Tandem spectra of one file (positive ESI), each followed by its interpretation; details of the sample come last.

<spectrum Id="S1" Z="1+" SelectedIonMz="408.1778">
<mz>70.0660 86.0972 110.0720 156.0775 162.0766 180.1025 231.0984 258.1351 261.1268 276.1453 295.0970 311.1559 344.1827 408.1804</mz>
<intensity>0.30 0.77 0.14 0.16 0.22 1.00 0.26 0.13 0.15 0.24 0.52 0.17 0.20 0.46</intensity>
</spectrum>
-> Small ions: 156.0775 C6H10N3O2+, 110.0720 C5H8N3+, 86.0972 C5H12N+, 70.0660 C4H8N+. Often a marker: 86.0972 (leucine or isoleucine immonium), 70.0660 (proline immonium); isomers are possible. No confident formula. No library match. Elutes at 330 s.

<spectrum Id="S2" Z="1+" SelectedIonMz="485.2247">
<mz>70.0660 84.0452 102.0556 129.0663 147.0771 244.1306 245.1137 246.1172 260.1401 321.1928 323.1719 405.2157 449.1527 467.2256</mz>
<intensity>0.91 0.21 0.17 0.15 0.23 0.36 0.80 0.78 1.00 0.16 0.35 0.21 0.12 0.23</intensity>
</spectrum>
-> Small ions: 147.0771 C5H11N2O3+, 129.0663 C5H9N2O2+, 102.0556 C4H8NO2+, 84.0452 C4H6NO+, 70.0660 C4H8N+. Often a marker: 84.0452 (glutamate or glutamine fragment), 70.0660 (proline immonium); isomers are possible. No confident formula. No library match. Elutes at 330 s.

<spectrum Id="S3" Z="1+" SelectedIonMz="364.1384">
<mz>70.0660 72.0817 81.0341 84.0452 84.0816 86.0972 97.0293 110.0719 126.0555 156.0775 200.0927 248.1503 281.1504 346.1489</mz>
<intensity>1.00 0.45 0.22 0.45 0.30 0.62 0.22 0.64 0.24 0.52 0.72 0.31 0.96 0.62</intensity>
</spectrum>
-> Small ions: 156.0775 C6H10N3O2+, 126.0555 C6H8NO2+, 110.0719 C5H8N3+, 97.0293 C5H5O2+, 86.0972 C5H12N+, 84.0816 C5H10N+, 84.0452 C4H6NO+, 81.0341 C5H5O+, 72.0817 C4H10N+, 70.0660 C4H8N+. Often a marker: 110.0719 (histidine immonium), 86.0972 (leucine or isoleucine immonium), 84.0816 (lysine or pipecolate immonium); isomers are possible. No confident formula. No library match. Elutes at 330 s.

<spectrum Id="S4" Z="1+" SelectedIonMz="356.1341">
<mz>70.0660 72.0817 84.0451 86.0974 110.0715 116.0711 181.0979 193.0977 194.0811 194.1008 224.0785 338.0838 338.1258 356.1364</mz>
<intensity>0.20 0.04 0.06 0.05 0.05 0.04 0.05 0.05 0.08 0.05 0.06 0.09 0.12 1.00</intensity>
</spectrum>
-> Best ion formula, uncertain: C16H22NO8+. This ion alone may not settle the call. Estimated probability 0.79. Elutes at 331 s.
Fragment ions: 70.0660: C4H8N+ | 72.0817: C4H10N+ | 84.0451: C4H6NO+ | 86.0974: C5H12N+ | 116.0711: C5H10NO2+ | 194.0811: C10H12NO3+ | 224.0785: C7H14NO7+ | 338.1258: C16H20NO7+ (H2O lost) | 356.1364: C16H22NO8+ precursor

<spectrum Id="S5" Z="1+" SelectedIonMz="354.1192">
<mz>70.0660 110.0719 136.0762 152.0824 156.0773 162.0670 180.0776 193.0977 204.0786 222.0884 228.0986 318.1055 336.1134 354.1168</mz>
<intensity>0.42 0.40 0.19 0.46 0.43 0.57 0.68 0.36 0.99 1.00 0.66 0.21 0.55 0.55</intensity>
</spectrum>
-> Best ion formula, uncertain: C17H16N5O4+. Estimated probability 0.55. Elutes at 331 s.
Fragment ions: 70.0660: C4H8N+ | 110.0719: C5H8N3+ | 136.0762: C8H10NO+ | 152.0824: C7H10N3O+ | 156.0773: C6H10N3O2+ | 162.0670: C8H8N3O+ | 180.0776: C8H10N3O2+ | 204.0786: C10H10N3O2+ | 222.0884: C10H12N3O3+

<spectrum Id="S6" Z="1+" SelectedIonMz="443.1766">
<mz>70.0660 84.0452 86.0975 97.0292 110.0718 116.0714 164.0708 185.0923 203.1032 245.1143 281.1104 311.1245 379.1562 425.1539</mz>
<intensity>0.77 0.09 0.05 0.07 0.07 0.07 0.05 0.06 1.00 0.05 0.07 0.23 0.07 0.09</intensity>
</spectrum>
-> Small ions: 116.0714 C5H10NO2+, 110.0718 C5H8N3+, 97.0292 C5H5O2+, 84.0452 C4H6NO+, 70.0660 C4H8N+. Often a marker: 70.0660 (proline immonium); isomers are possible. Formula candidates: C18H27N4O9+ (score 0.20, explains 91%). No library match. Elutes at 331 s.

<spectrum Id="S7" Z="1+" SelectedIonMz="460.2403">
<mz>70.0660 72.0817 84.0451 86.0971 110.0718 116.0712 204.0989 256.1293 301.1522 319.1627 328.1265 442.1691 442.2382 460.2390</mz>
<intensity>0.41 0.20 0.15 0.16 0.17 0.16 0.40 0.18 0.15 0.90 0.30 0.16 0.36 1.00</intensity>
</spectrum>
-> Small ions: 116.0712 C5H10NO2+, 110.0718 C5H8N3+, 86.0971 C5H12N+, 84.0451 C4H6NO+, 72.0817 C4H10N+, 70.0660 C4H8N+. Often a marker: 110.0718 (histidine immonium), 86.0971 (leucine or isoleucine immonium), 84.0451 (glutamate or glutamine fragment); isomers are possible. Formula candidates: C19H34N5O8+ (score 0.11, explains 81%). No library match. Elutes at 331 s.

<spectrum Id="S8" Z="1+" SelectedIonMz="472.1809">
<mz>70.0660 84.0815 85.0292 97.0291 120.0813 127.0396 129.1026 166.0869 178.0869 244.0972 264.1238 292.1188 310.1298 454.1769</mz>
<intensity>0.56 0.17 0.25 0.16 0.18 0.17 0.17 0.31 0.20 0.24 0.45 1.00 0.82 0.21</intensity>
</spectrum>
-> Best ion formula, uncertain: C21H30NO11+. Estimated probability 0.72. Elutes at 331 s.
Fragment ions: 70.0660: C4H8N+ | 84.0815: C5H10N+ | 85.0292: C4H5O2+ | 97.0291: C5H5O2+ | 120.0813: C8H10N+ | 127.0396: C6H7O3+ | 166.0869: C9H12NO2+ | 178.0869: C10H12NO2+ | 244.0972: C14H14NO3+ | 264.1238: C14H18NO4+ | 292.1188: C15H18NO5+ | 310.1298: C15H20NO6+

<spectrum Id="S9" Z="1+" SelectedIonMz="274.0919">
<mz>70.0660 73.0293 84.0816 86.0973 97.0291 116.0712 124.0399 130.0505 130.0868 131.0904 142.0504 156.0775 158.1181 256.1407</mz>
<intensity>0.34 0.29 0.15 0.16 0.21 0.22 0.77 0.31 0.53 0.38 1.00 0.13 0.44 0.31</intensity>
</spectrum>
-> Ion C11H16NO7+, likely [M+H]+ of C11H15NO7; structure open. Estimated probability 0.85. Elutes at 331 s.
Fragment ions: 70.0660: C4H8N+ | 73.0293: C3H5O2+ | 84.0816: C5H10N+ | 86.0973: C5H12N+ | 97.0291: C5H5O2+ | 116.0712: C5H10NO2+ | 124.0399: C6H6NO2+ | 130.0505: C5H8NO3+ | 130.0868: C6H12NO2+ | 142.0504: C6H8NO3+ | 158.1181: C8H16NO2+

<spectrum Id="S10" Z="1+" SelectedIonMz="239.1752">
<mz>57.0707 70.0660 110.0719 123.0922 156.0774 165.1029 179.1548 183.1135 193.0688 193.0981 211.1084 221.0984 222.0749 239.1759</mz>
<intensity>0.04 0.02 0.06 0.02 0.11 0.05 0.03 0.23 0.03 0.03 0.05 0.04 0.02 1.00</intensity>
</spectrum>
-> Best ion formula, uncertain: C13H23N2O2+. This ion alone may not settle the call. Estimated probability 0.89. Elutes at 331 s.
Fragment ions: 57.0707: C4H9+ | 70.0660: C4H8N+ | 123.0922: C7H11N2+ | 165.1029: C9H13N2O+ (C4H10O lost) | 179.1548: C11H19N2+ (C2H4O2 lost) | 183.1135: C9H15N2O2+ (C4H8 lost) | 239.1759: C13H23N2O2+ precursor

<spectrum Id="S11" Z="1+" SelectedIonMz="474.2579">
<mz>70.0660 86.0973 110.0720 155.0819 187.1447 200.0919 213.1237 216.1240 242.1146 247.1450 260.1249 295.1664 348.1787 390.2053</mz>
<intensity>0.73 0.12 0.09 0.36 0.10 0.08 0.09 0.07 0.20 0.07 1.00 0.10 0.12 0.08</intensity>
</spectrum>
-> Small ions: 155.0819 C7H11N2O2+, 110.0720 C5H8N3+, 86.0973 C5H12N+, 70.0660 C4H8N+. Often a marker: 70.0660 (proline immonium); isomers are possible. No confident formula. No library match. Elutes at 332 s.

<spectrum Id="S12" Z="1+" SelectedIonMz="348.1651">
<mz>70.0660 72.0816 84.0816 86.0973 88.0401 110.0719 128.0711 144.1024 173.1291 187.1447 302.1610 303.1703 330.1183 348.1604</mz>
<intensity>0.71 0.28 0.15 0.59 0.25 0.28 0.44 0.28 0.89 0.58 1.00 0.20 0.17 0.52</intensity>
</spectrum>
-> Losses from the precursor: CH2O2 to 302.1610. Small ions: 173.1291 C8H17N2O2+, 144.1024 C7H14NO2+, 128.0711 C6H10NO2+, 110.0719 C5H8N3+, 88.0401 C3H6NO2+, 86.0973 C5H12N+, 84.0816 C5H10N+, 72.0816 C4H10N+, 70.0660 C4H8N+. Often a marker: 110.0719 (histidine immonium), 86.0973 (leucine or isoleucine immonium), 70.0660 (proline immonium); isomers are possible. No confident formula. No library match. Elutes at 332 s.

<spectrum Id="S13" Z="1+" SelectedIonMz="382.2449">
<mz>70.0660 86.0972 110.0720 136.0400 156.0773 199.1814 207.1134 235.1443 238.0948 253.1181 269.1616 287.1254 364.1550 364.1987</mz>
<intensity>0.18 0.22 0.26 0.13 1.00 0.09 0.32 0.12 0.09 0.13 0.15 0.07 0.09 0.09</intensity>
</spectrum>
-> Tentatively CCC(C)C(NC(=O)C(Cc1cnc[nH]1)NC(=O)C(N)CC(C)C)C(=O)O or a related isomer (C18H31N5O4, [M+H]+). Class: Polypeptides. Estimated probability 0.50. Elutes at 332 s.
Fragment ions: 70.0660: C4H8N+ | 86.0972: C5H12N+ | 110.0720: C5H8N3+ | 136.0400: C7H6NO2+ | 156.0773: C6H10N3O2+ | 199.1814: C11H23N2O+ | 207.1134: C11H15N2O2+ | 235.1443: C13H19N2O2+ | 238.0948: C9H12N5O3+ | 253.1181: C10H15N5O3+• | 269.1616: C12H21N4O3+

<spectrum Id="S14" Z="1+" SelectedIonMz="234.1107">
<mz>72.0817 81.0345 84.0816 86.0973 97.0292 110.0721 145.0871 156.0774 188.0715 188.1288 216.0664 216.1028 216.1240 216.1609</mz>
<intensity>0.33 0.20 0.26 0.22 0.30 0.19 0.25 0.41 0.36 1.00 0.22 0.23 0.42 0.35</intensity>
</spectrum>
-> Small ions: 156.0774 C6H10N3O2+, 145.0871 C7H13O3+, 110.0721 C5H8N3+, 97.0292 C5H5O2+, 86.0973 C5H12N+, 84.0816 C5H10N+, 81.0345 C5H5O+, 72.0817 C4H10N+. Often a marker: 110.0721 (histidine immonium), 86.0973 (leucine or isoleucine immonium), 84.0816 (lysine or pipecolate immonium); isomers are possible. No confident formula. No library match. Elutes at 332 s.

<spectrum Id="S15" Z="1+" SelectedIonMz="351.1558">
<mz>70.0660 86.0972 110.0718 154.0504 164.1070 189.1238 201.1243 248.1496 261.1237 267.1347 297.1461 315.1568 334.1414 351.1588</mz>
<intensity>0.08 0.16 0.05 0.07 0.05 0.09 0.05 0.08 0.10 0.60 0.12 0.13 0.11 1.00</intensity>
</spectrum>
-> Small ions: 154.0504 C7H8NO3+, 110.0718 C5H8N3+, 86.0972 C5H12N+, 70.0660 C4H8N+. Often a marker: 86.0972 (leucine or isoleucine immonium); isomers are possible. No confident formula. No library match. Elutes at 332 s.

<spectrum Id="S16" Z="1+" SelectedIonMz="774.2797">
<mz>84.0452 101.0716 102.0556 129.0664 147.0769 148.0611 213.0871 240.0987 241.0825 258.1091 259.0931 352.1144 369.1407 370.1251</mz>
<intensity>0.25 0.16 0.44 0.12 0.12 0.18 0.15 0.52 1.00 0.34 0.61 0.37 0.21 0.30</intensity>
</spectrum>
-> Small ions: 148.0611 C5H10NO4+, 147.0769 C5H11N2O3+, 129.0664 C5H9N2O2+, 102.0556 C4H8NO2+, 101.0716 C4H9N2O+, 84.0452 C4H6NO+. Often a marker: 84.0452 (glutamate or glutamine fragment); isomers are possible. No confident formula. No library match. Elutes at 332 s.

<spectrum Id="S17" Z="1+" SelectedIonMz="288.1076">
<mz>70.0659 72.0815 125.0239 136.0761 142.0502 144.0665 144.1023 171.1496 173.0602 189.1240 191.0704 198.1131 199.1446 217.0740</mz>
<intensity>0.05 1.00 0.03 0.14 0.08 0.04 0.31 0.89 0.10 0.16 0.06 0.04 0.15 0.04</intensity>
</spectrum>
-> Best ion formula, uncertain: C12H18NO7+. Estimated probability 0.56. Elutes at 332 s.
Fragment ions: 70.0659: C4H8N+ | 72.0815: C4H10N+ | 136.0761: C8H10NO+ | 142.0502: C6H8NO3+ | 144.1023: C7H14NO2+ | 173.0602: C11H9O2+ | 191.0704: C11H11O3+ (CH7NO4 lost) | 198.1131: C10H16NO3+ (C2H2O4 lost)

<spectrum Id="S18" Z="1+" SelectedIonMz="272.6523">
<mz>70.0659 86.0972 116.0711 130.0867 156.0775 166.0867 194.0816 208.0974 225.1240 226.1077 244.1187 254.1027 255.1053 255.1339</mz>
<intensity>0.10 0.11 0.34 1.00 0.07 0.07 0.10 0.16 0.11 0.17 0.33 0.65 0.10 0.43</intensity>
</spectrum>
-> Small ions: 70.0659 C4H8N+. No confident formula. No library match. Elutes at 332 s.

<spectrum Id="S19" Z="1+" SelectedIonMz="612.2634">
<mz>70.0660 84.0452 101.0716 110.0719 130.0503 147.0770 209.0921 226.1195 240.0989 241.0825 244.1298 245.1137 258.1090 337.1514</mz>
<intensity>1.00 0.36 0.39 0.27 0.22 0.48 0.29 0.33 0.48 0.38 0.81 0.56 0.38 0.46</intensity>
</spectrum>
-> Best ion formula, uncertain: C25H38N7O11+. Estimated probability 0.53. Elutes at 332 s.
Fragment ions: 70.0660: C4H8N+ | 84.0452: C4H6NO+ | 101.0716: C4H9N2O+ | 110.0719: C5H8N3+ | 130.0503: C5H8NO3+ | 147.0770: C5H11N2O3+ | 226.1195: C10H16N3O3+ | 240.0989: C10H14N3O4+ | 241.0825: C10H13N2O5+ | 244.1298: C10H18N3O4+ | 245.1137: C10H17N2O5+ | 258.1090: C10H16N3O5+

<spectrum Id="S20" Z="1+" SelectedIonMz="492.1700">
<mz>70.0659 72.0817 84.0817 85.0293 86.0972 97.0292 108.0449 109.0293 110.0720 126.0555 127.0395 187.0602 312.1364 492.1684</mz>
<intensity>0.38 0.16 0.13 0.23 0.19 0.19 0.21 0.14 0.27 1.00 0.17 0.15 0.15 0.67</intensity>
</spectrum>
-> Small ions: 127.0395 C6H7O3+, 126.0555 C6H8NO2+, 110.0720 C5H8N3+, 109.0293 C6H5O2+, 108.0449 C6H6NO+, 97.0292 C5H5O2+, 86.0972 C5H12N+, 85.0293 C4H5O2+, 84.0817 C5H10N+, 72.0817 C4H10N+, 70.0659 C4H8N+. Often a marker: 110.0720 (histidine immonium), 86.0972 (leucine or isoleucine immonium), 70.0659 (proline immonium); isomers are possible. Formula candidates: C25H26N5O4S+ (score 0.10, explains 96%); C19H27N5NaO9+ (score 0.10, explains 96%). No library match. Elutes at 332 s.

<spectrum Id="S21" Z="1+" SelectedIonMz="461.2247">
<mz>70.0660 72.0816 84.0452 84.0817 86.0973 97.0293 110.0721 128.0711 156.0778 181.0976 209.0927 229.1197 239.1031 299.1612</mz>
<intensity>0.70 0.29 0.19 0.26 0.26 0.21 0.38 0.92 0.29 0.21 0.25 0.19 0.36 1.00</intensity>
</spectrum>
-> Best ion formula, uncertain: C19H33N4O9+. This spectrum alone may not be enough to confirm it. Estimated probability 0.61. Elutes at 332 s.
Fragment ions: 70.0660: C4H8N+ | 72.0816: C4H10N+ | 84.0452: C4H6NO+ | 84.0817: C5H10N+ | 86.0973: C5H12N+ | 97.0293: C5H5O2+ | 110.0721: C5H8N3+ | 128.0711: C6H10NO2+ | 156.0778: C6H10N3O2+ | 181.0976: C9H13N2O2+ | 209.0927: C10H13N2O3+ | 229.1197: C10H17N2O4+ | 239.1031: C11H15N2O4+ | 299.1612: C14H23N2O5+

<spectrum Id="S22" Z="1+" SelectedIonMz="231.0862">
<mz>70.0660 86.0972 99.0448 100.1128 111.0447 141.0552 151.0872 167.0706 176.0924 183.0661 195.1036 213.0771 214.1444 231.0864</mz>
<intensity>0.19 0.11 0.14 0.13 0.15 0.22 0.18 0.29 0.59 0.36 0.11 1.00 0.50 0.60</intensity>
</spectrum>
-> Losses from the precursor: H2O to 213.0771, CH2O2 + H2O to 167.0706, C5H8O4 to 99.0448. Small ions: 151.0872 C8H11N2O+, 141.0552 C7H9O3+, 111.0447 C6H7O2+, 99.0448 C5H7O2+, 70.0660 C4H8N+. Often a marker: 70.0660 (proline immonium); isomers are possible. No confident formula. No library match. Elutes at 332 s.

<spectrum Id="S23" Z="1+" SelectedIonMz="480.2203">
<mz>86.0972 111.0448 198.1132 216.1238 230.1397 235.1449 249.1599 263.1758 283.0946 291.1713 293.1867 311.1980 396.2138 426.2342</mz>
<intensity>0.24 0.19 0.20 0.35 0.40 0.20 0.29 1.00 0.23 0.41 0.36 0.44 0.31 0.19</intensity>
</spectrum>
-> Small ions: 111.0448 C6H7O2+, 86.0972 C5H12N+. Often a marker: 86.0972 (leucine or isoleucine immonium); isomers are possible. No confident formula. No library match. Elutes at 332 s.

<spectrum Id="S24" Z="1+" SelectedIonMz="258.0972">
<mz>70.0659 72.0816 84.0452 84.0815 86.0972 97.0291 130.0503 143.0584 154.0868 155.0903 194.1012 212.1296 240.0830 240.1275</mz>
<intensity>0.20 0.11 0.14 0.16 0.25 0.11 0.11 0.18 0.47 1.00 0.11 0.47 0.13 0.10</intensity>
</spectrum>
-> Ion C11H16NO6+, likely [M+H]+ of C11H15NO6; structure open. Estimated probability 0.86. Elutes at 332 s.
Possible structures for C11H15NO6 [M+H]+ (probability): 0.11 O=C(O)CCC(NCc1ccc(CO)o1)C(=O)O | 0.89 something else
Fragment ions: 70.0659: C4H8N+ | 72.0816: C4H10N+ | 84.0452: C4H6NO+ | 84.0815: C5H10N+ | 86.0972: C5H12N+ | 97.0291: C5H5O2+ | 130.0503: C5H8NO3+ | 154.0868: C8H12NO2+

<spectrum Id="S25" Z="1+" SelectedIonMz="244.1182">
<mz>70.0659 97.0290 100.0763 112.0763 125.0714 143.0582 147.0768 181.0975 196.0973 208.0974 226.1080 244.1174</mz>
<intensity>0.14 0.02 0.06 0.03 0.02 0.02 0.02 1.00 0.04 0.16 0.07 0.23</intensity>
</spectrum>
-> Best ion formula, uncertain: C11H18NO5+. This scan alone may not settle the call. Some main peaks are unassigned, so the spectrum may be mixed. Elutes at 332 s.

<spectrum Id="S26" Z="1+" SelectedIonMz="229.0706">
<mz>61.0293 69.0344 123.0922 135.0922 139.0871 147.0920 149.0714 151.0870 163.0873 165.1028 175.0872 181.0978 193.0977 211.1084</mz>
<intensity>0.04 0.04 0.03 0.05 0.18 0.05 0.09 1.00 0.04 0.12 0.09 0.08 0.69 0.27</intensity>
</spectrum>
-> Best ion formula, uncertain: C10H13O6+. This spectrum alone may not be enough to confirm it. Some main peaks are unassigned, so the spectrum may be mixed. Elutes at 332 s.

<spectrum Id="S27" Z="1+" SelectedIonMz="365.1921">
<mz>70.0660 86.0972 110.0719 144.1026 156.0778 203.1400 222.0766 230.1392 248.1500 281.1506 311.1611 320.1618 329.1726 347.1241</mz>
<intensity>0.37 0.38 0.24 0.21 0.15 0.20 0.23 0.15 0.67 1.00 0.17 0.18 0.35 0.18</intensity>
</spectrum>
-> Losses from the precursor: 2 H2O to 329.1726, 3 H2O to 311.1611, C6H10O5 to 203.1400. Small ions: 156.0778 C6H10N3O2+, 144.1026 C7H14NO2+, 110.0719 C5H8N3+, 86.0972 C5H12N+, 70.0660 C4H8N+. Often a marker: 110.0719 (histidine immonium), 86.0972 (leucine or isoleucine immonium), 70.0660 (proline immonium); isomers are possible. Formula candidates: C15H29N2O8+ (score 0.13, explains 66%). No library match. Elutes at 333 s.

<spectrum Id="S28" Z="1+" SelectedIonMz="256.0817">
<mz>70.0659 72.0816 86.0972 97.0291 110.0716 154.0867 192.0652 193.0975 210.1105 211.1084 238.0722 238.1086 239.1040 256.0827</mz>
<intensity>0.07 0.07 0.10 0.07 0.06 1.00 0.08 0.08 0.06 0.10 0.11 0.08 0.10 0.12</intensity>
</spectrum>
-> Best ion formula, uncertain: C11H14NO6+. Estimated probability 0.82. Elutes at 333 s.
Fragment ions: 70.0659: C4H8N+ | 72.0816: C4H10N+ | 97.0291: C5H5O2+ | 154.0867: C8H12NO2+ | 238.0722: C11H12NO5+ (H2O lost) | 256.0827: C11H14NO6+ precursor

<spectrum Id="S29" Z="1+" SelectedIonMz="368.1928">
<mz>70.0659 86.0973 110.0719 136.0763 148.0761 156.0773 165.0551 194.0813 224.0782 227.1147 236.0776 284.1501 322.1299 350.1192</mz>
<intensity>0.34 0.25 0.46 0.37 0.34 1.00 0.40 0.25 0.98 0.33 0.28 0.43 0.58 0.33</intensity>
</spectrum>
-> Small ions: 156.0773 C6H10N3O2+, 136.0763 C8H10NO+, 110.0719 C5H8N3+, 86.0973 C5H12N+, 70.0659 C4H8N+. Often a marker: 136.0763 (tyrosine immonium), 110.0719 (histidine immonium), 86.0973 (leucine or isoleucine immonium); isomers are possible. Formula candidates: C16H26N5O5+ (score 0.18, explains 87%). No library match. Elutes at 333 s.

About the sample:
Source given for the study: cereal vinegar sediment (food)
Instrument: Q Exactive HF-X
Sample metadata: method: positive mode, HSS T3, Q Exactive HF-X; material: cereal vinegar sediment; extract: 80% methanol
Project: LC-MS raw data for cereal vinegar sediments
Keywords: cereal vinegar sediment, LC-MS
